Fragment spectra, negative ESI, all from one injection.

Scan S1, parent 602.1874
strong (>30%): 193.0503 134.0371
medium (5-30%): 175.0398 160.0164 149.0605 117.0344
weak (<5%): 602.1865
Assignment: Tentative composition C29H32NO13-. Estimated probability 0.79.
Peak assignments: 602.1865 C29H32NO13- (precursor) | 193.0503 C10H9O4- | 175.0398 C10H7O3- | 149.0605 C9H9O2- | 134.0371 C8H6O2-• | 117.0344 C8H5O-

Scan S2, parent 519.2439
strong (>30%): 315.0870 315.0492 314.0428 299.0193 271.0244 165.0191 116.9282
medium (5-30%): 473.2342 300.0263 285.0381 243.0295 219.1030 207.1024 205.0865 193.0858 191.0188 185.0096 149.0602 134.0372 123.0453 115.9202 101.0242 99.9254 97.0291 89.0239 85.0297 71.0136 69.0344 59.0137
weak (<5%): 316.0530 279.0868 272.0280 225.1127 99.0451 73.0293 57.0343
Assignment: Tentative composition C24H39O12-. Much of the strong signal is not assigned to this ion.

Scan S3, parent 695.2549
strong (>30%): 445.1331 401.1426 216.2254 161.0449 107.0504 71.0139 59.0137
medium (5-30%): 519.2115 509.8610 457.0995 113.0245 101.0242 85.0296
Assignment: Tentative composition C33H43O16-. Estimated probability 0.76.
Peak assignments: 445.1331 C19H25O12- | 161.0449 C6H9O5- | 113.0245 C5H5O3- | 107.0504 C7H7O- | 101.0242 C4H5O3- | 85.0296 C4H5O2- | 71.0139 C3H3O2- | 59.0137 C2H3O2-
Candidates for C32H42O14 [M+HCOO]-, with the chance of each: CC1(C)OC2CC(=O)OCC23C1CC(=O)C1(C)C3CCC(C)(C(OC2OC(CO)C(O)C(O)C2O)c2ccoc2)C12OC2C(=O)O 0.19 | other 0.81

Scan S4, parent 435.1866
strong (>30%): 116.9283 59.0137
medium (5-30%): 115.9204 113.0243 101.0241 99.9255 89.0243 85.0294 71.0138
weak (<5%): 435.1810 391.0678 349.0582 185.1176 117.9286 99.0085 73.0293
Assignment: Small ions: 113.0243 C5H5O3-, 101.0241 C4H5O3-, 89.0243 C3H5O3-, 85.0294 C4H5O2-, 71.0138 C3H3O2-, 59.0137 C2H3O2-.

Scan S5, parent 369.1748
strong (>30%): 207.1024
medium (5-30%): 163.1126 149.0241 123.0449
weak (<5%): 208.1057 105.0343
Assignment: Small ions: 163.1126 C11H15O-, 123.0449 C7H7O2-.

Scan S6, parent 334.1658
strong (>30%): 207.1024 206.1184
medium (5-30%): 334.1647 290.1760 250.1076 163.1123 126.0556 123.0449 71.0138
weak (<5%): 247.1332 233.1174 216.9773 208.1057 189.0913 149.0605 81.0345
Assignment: Losses from the precursor: CO2 to 290.1760. Ranked ion formulas (unconfirmed): C18H24NO5- 0.73. Top candidate: [M-H]- of C18H25NO5. Under C18H24NO5-: assigned ions: 290.1760 C17H24NO3-, 250.1076 C13H16NO4-, 247.1332 C15H19O3-, 207.1024 C12H15O3-, 206.1184 C12H16NO2-, 163.1123 C11H15O-, 126.0556 C6H8NO2-, 123.0449 C7H7O2-, 81.0345 C5H5O-, 71.0138 C3H3O2-.

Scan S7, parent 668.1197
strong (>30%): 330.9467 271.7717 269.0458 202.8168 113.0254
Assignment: Reads as inorganic or metal-containing ion. Estimated probability 0.65.

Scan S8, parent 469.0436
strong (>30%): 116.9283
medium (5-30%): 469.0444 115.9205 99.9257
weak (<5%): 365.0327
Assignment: Reads as inorganic or metal-containing ion. Estimated probability 0.80.

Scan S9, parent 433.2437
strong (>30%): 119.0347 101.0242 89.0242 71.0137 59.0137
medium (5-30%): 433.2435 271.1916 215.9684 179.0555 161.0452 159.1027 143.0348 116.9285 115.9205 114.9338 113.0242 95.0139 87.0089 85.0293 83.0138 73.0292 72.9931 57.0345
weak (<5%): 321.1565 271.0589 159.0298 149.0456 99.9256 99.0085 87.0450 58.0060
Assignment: Likely formula C21H38O9 ([M-H]-, ion C21H37O9-). Estimated probability 0.87.
Peak assignments: 433.2435 C21H37O9- (precursor) | 271.1916 C15H27O4- | 179.0555 C6H11O6- | 161.0452 C6H9O5- | 159.1027 C8H15O3- | 159.0298 C6H7O5- | 143.0348 C6H7O4- | 119.0347 C4H7O4- | 113.0242 C5H5O3- | 101.0242 C4H5O3- | 99.0085 C4H3O3- | 95.0139 C5H3O2- | 89.0242 C3H5O3- | 87.0450 C4H7O2- | 87.0089 C3H3O3- | 85.0293 C4H5O2- | 83.0138 C4H3O2- | 73.0292 C3H5O2- | 72.9931 C2HO3- | 71.0137 C3H3O2- | 59.0137 C2H3O2- | 57.0345 C3H5O-

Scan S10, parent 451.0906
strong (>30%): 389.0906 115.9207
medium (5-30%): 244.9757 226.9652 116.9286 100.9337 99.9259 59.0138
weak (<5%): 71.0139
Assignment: Reads as inorganic or metal-containing ion. Estimated probability 0.65.

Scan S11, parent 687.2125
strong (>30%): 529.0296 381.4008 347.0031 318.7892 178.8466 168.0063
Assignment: Tentative composition C30H39O18-. Another ion of the same compound would help confirm this. Much of the strong signal is not assigned to this ion.

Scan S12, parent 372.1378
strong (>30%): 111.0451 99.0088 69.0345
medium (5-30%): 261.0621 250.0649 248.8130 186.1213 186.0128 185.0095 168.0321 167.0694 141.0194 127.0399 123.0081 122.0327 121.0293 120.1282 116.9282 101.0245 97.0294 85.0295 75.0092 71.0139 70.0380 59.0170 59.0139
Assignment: Likely formula C17H24O9 ([M-H]-, ion C17H23O9-). The selected precursor is its M+1 isotope peak. Estimated probability 0.90.

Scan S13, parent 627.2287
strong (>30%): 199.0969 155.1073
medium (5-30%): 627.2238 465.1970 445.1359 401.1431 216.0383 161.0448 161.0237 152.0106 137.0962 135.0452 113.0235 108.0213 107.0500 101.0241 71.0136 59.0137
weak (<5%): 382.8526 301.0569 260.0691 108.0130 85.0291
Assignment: Small ions: 155.1073 C9H15O2-, 107.0500 C7H7O-, 101.0241 C4H5O3-, 71.0136 C3H3O2-, 59.0137 C2H3O2-.

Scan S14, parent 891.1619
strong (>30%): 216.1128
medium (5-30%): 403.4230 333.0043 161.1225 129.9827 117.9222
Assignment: Ion formula C42H35O22-; adduct and structure open. Another ion of the same compound would help confirm this. Much of the strong signal is not assigned to this ion.

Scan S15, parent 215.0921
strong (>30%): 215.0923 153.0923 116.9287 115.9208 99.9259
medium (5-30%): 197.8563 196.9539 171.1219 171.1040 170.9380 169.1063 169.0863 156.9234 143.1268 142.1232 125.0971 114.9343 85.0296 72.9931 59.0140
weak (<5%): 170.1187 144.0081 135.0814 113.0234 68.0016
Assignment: Tentative composition C10H15O5-.

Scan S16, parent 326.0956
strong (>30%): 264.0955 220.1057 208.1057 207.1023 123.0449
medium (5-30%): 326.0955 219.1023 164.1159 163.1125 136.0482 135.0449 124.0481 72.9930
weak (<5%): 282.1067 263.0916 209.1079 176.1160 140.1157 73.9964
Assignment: Ion formula C15H17O8-; adduct and structure open. The selected precursor is its M+1 isotope peak.
